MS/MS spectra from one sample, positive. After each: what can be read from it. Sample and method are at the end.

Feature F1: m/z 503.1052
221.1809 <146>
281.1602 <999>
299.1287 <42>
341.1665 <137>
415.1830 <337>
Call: Reads as siloxane background ion. This scan alone may not settle the call. Observed at 56.1 min.

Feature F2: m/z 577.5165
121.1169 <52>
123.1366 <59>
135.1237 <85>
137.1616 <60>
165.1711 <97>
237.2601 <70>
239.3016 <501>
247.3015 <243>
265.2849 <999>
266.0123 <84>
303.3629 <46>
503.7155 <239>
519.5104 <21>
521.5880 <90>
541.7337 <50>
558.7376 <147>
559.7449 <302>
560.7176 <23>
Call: Ion formula C37H69O4+; adduct and structure open. This scan alone may not settle the call. Observed at 56.6 min.

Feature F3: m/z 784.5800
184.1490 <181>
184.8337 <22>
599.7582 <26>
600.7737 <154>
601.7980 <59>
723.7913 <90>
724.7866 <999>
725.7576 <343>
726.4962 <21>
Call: Ion formula probably C44H83NO8P+. Some main peaks are unassigned, so the spectrum may be mixed. Observed at 56.3 min.

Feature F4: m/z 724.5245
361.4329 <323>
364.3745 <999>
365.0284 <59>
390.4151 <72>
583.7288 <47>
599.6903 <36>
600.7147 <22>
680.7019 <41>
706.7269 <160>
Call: Ion formula probably C41H75NO7P+. Some main peaks are unassigned, so the spectrum may be mixed. Observed at 56.5 min.

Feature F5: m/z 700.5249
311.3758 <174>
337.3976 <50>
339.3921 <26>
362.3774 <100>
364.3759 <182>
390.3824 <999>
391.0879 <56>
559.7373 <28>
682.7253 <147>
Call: A weak lead: PE 34:1, C39H76NO8P, [M+H-H2O]+. Observed at 56.3 min.
Fragment ions: 362.3774: C25H48N+

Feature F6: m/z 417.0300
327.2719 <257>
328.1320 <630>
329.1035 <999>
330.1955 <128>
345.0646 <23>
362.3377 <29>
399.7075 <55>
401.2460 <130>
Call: Reads as inorganic or metal-containing ion. This scan alone may not settle the call. Observed at 56.3 min.

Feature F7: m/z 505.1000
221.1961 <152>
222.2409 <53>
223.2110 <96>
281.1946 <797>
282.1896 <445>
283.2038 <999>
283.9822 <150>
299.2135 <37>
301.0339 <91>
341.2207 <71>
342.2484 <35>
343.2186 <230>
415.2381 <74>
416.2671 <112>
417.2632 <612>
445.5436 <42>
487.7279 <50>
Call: Reads as siloxane background ion. This scan alone may not settle the call. Observed at 56.2 min.

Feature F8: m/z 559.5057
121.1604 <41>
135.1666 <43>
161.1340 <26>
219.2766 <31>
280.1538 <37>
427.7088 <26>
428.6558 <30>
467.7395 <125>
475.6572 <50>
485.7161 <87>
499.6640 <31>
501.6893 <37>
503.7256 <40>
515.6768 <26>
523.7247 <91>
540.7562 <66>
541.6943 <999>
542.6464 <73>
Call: Ion formula C37H67O3+; adduct and structure open. Another ion of the same compound would help confirm this. Some main peaks are unassigned, so the spectrum may be mixed. Observed at 56.6 min.

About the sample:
Organism or sample type: Homo sapiens
Instrument: LTQ Orbitrap Velos
Time: 12 h
Method: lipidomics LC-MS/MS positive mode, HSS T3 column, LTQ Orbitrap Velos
Material: primary human airway epithelial cells
Treatment: icMERS-CoV infection
Data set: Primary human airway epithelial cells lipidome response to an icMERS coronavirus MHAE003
